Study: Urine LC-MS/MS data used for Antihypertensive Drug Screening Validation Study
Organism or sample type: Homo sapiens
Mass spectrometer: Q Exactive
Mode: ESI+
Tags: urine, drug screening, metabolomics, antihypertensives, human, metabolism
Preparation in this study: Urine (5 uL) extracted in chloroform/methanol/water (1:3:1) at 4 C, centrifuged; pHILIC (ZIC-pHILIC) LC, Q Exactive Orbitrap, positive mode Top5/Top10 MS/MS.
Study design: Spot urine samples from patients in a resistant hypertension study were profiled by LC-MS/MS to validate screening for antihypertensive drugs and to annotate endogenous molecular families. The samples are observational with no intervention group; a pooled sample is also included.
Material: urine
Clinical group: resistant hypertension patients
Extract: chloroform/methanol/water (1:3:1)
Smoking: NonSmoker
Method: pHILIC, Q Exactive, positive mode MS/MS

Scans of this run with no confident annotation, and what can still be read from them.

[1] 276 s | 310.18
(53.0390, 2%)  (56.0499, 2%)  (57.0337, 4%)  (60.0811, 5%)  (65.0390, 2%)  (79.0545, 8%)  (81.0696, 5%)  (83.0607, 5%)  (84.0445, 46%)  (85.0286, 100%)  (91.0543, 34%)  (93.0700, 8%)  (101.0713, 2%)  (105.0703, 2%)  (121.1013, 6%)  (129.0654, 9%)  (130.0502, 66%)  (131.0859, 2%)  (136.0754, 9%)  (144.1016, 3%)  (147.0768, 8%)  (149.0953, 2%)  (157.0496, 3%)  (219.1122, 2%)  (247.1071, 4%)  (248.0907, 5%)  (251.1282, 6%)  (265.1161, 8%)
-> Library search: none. Formula: undetermined. Fragments with one fitting formula: 147.0768 C5H11N2O3+, 136.0754 C8H10NO+, 121.1013 C9H13+, 93.0700 C7H9+, 91.0543 C7H7+, 85.0286 C4H5O2+, 84.0445 C4H6NO+, 83.0607 C4H7N2+, 81.0696 C6H9+, 79.0545 C6H7+. Often a marker: 91.0543 (benzyl or tropylium), 85.0286 (the acylcarnitine marker), 84.0445 (glutamate or glutamine fragment); isomers are possible.

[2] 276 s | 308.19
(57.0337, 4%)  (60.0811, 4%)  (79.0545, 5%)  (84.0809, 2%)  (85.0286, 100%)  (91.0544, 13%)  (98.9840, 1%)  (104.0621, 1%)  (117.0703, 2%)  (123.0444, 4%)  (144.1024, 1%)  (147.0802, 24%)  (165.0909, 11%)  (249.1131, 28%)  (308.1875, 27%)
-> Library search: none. Formula: undetermined. Fragments with one fitting formula: 91.0544 C7H7+, 85.0286 C4H5O2+. Often a marker: 85.0286 (the acylcarnitine marker); isomers are possible.

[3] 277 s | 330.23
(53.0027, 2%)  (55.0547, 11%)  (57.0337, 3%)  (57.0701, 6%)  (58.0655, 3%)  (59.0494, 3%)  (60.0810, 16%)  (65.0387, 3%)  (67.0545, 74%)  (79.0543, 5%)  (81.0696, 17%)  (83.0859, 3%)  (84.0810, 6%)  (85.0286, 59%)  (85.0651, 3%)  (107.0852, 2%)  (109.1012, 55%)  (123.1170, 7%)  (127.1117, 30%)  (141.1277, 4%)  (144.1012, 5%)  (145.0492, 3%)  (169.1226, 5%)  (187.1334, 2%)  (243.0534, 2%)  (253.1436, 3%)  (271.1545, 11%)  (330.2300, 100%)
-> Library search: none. Formula: undetermined. Fragments with one fitting formula: 141.1277 C9H17O+, 127.1117 C8H15O+, 123.1170 C9H15+, 109.1012 C8H13+, 85.0286 C4H5O2+, 84.0810 C5H10N+, 81.0696 C6H9+, 79.0543 C6H7+, 67.0545 C5H7+, 60.0810 C3H10N+, 57.0701 C4H9+, 55.0547 C4H7+. Often a marker: 85.0286 (the acylcarnitine marker); isomers are possible.

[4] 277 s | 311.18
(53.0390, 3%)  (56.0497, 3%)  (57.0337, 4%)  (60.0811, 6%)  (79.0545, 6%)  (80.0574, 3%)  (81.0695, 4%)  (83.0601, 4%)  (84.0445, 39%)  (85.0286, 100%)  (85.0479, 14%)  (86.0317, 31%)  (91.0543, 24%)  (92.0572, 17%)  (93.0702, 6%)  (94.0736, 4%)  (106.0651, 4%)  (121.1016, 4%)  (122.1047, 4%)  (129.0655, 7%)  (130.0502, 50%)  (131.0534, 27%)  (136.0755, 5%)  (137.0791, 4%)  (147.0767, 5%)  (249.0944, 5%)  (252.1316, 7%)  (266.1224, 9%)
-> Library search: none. Formula: undetermined. Fragments with one fitting formula: 147.0767 C5H11N2O3+, 136.0755 C8H10NO+, 129.0655 C5H9N2O2+, 93.0702 C7H9+, 91.0543 C7H7+, 85.0286 C4H5O2+, 84.0445 C4H6NO+, 79.0545 C6H7+, 60.0811 C3H10N+. Often a marker: 91.0543 (benzyl or tropylium), 85.0286 (the acylcarnitine marker), 84.0445 (glutamate or glutamine fragment); isomers are possible.

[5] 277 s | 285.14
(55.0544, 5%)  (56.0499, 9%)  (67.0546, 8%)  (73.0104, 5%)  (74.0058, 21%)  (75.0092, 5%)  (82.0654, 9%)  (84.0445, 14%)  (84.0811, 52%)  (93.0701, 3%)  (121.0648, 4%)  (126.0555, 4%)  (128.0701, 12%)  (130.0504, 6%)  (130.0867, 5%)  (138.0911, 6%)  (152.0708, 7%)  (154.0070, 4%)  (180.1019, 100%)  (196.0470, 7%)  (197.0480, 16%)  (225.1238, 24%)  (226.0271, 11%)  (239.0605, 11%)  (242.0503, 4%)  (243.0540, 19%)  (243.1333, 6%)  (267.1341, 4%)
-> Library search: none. Formula: undetermined. Fragments with one fitting formula: 152.0708 C8H10NO2+, 130.0867 C6H12NO2+, 84.0811 C5H10N+, 84.0445 C4H6NO+, 82.0654 C5H8N+, 67.0546 C5H7+, 56.0499 C3H6N+, 55.0544 C4H7+. Often a marker: 84.0811 (lysine or pipecolate immonium); isomers are possible.

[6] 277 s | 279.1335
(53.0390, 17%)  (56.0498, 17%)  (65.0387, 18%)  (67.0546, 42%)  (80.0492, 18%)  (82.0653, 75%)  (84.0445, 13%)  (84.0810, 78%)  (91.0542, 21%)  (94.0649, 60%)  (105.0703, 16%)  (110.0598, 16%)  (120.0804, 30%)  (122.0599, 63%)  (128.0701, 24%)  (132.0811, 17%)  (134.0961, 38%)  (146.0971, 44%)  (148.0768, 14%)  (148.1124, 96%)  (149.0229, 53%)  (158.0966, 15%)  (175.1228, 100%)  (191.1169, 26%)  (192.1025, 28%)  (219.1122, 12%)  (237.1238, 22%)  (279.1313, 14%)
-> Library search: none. Formula: undetermined. Fragments with one fitting formula: 158.0966 C11H12N+, 148.1124 C10H14N+, 134.0961 C9H12N+, 132.0811 C9H10N+, 122.0599 C7H8NO+, 120.0804 C8H10N+, 110.0598 C6H8NO+, 105.0703 C8H9+, 94.0649 C6H8N+, 91.0542 C7H7+, 84.0810 C5H10N+, 84.0445 C4H6NO+, 82.0653 C5H8N+, 80.0492 C5H6N+, 67.0546 C5H7+, 65.0387 C5H5+, 56.0498 C3H6N+, 53.0390 C4H5+. Often a marker: 120.0804 (phenylalanine immonium), 91.0542 (benzyl or tropylium), 84.0810 (lysine or pipecolate immonium); isomers are possible.

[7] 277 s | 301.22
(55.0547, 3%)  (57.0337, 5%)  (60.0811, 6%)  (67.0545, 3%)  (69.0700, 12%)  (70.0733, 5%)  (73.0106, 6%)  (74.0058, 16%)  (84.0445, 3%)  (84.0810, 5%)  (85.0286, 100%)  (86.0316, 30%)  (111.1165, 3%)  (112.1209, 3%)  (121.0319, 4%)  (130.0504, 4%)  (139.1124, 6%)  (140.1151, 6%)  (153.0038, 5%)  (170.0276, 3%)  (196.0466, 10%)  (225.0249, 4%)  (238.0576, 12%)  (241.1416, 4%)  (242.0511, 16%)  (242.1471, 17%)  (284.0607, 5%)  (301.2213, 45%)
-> Ion formula probably C16H30NO4+. What was isolated is the M+1 isotope of that ion. Estimated probability 0.77.

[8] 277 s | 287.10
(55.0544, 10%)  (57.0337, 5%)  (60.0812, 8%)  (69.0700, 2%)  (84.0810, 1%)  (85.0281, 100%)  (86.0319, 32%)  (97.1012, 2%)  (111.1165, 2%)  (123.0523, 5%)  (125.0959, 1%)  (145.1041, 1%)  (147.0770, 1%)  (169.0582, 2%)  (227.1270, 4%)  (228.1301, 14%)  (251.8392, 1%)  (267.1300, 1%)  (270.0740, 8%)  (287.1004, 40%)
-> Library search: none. Formula: undetermined. Fragments with one fitting formula: 85.0281 C4H5O2+, 60.0812 C3H10N+, 55.0544 C4H7+. Often a marker: 85.0281 (the acylcarnitine marker); isomers are possible.

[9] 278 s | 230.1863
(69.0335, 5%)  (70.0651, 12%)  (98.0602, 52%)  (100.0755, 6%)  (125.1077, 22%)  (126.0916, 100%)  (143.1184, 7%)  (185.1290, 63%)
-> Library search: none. Formula: undetermined. Fragments with one fitting formula: 126.0916 C7H12NO+, 125.1077 C7H13N2+, 100.0755 C5H10NO+, 98.0602 C5H8NO+, 70.0651 C4H8N+.

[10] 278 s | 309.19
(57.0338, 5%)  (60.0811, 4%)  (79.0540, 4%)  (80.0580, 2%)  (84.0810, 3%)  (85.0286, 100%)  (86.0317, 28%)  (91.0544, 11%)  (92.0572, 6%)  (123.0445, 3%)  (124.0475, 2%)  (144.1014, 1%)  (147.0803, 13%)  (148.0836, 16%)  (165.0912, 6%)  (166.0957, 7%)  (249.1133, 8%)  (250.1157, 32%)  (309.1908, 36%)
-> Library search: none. Formula: undetermined. Fragments with one fitting formula: 165.0912 C10H13O2+, 91.0544 C7H7+, 85.0286 C4H5O2+, 57.0338 C3H5O+. Often a marker: 85.0286 (the acylcarnitine marker); isomers are possible.

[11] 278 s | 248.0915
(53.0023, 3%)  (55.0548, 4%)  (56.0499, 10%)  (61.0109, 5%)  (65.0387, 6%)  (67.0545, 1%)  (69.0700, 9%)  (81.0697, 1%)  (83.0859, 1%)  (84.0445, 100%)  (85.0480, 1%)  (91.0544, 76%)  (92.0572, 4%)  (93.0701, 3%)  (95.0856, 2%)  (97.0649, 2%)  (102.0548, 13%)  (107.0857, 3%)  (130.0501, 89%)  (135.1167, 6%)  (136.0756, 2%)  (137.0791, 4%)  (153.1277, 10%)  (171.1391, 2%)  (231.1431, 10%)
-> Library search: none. Formula: undetermined. Fragments with one fitting formula: 130.0501 C5H8NO3+, 102.0548 C4H8NO2+, 91.0544 C7H7+, 84.0445 C4H6NO+, 69.0700 C5H9+, 65.0387 C5H5+, 56.0499 C3H6N+. Often a marker: 91.0544 (benzyl or tropylium), 84.0445 (glutamate or glutamine fragment); isomers are possible.

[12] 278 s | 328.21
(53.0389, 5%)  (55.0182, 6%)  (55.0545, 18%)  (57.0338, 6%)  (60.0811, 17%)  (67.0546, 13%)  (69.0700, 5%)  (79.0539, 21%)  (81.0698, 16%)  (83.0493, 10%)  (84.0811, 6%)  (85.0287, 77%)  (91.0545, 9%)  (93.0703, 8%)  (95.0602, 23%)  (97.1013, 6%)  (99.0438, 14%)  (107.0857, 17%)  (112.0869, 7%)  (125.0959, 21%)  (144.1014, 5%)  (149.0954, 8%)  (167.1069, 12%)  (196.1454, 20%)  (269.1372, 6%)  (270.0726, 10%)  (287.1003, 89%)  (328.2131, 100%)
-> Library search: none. Formula: undetermined. Fragments with one fitting formula: 125.0959 C8H13O+, 112.0869 C5H10N3+, 107.0857 C8H11+, 99.0438 C5H7O2+, 97.1013 C7H13+, 95.0602 C5H7N2+, 93.0703 C7H9+, 91.0545 C7H7+, 85.0287 C4H5O2+, 84.0811 C5H10N+, 83.0493 C5H7O+, 81.0698 C6H9+, 79.0539 C6H7+, 69.0700 C5H9+, 67.0546 C5H7+, 60.0811 C3H10N+, 57.0338 C3H5O+, 55.0545 C4H7+, 55.0182 C3H3O+, 53.0389 C4H5+. Often a marker: 85.0287 (the acylcarnitine marker); isomers are possible.

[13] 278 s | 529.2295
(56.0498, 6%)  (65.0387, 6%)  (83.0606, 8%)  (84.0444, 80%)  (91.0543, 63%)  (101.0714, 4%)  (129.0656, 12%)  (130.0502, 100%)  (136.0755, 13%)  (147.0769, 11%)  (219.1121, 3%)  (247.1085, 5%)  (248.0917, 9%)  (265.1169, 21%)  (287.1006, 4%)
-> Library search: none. Formula: undetermined. Fragments with one fitting formula: 147.0769 C5H11N2O3+, 136.0755 C8H10NO+, 130.0502 C5H8NO3+, 129.0656 C5H9N2O2+, 91.0543 C7H7+, 84.0444 C4H6NO+, 83.0606 C4H7N2+, 65.0387 C5H5+, 56.0498 C3H6N+. Often a marker: 91.0543 (benzyl or tropylium), 84.0444 (glutamate or glutamine fragment); isomers are possible.

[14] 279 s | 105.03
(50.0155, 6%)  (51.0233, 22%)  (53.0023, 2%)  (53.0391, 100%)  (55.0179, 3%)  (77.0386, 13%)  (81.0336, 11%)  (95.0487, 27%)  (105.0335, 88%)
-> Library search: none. Formula: undetermined. Fragments with one fitting formula: 81.0336 C5H5O+, 53.0391 C4H5+, 51.0233 C4H3+.

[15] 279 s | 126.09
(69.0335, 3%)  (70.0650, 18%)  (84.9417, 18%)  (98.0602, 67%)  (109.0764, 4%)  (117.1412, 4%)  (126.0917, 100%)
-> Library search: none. Formula: undetermined. Fragments with one fitting formula: 98.0602 C5H8NO+, 70.0650 C4H8N+. Often a marker: 70.0650 (proline immonium); isomers are possible.

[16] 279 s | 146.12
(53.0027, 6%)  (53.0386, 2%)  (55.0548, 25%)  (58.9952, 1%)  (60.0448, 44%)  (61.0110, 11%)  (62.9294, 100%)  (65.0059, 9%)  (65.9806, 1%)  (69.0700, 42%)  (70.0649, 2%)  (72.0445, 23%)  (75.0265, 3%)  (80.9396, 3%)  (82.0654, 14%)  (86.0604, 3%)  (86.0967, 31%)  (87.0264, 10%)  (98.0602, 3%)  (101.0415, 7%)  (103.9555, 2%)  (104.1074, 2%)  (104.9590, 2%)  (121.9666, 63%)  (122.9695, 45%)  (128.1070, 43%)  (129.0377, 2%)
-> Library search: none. Formula: undetermined.

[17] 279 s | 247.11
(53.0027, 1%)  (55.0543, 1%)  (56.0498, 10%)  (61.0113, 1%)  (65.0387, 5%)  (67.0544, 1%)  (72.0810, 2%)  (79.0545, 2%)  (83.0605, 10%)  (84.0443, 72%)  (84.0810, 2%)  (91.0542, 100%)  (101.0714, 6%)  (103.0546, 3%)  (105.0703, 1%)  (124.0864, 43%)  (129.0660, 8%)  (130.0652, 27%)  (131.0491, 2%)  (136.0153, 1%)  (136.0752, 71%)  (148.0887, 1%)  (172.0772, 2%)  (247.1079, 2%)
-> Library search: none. Formula: undetermined. Fragments with one fitting formula: 129.0660 C5H9N2O2+, 101.0714 C4H9N2O+, 91.0542 C7H7+, 84.0443 C4H6NO+, 83.0605 C4H7N2+, 56.0498 C3H6N+. Often a marker: 91.0542 (benzyl or tropylium), 84.0443 (glutamate or glutamine fragment); isomers are possible.

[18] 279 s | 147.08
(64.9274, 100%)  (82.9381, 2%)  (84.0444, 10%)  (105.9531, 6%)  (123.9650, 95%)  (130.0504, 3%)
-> Likely inorganic or metal-containing ion. Estimated probability 0.80.

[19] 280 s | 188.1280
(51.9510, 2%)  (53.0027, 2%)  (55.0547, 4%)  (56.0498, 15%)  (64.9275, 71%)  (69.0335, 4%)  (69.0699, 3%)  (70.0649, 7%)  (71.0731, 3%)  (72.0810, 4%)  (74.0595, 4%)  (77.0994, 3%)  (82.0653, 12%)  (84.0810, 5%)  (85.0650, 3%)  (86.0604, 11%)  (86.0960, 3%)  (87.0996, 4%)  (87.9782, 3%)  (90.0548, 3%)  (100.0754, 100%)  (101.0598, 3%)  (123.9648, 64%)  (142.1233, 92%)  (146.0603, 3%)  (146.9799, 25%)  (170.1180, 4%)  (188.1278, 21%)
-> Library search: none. Formula: undetermined. Fragments with one fitting formula: 100.0754 C5H10NO+, 86.0604 C4H8NO+, 84.0810 C5H10N+, 82.0653 C5H8N+, 70.0649 C4H8N+, 56.0498 C3H6N+.
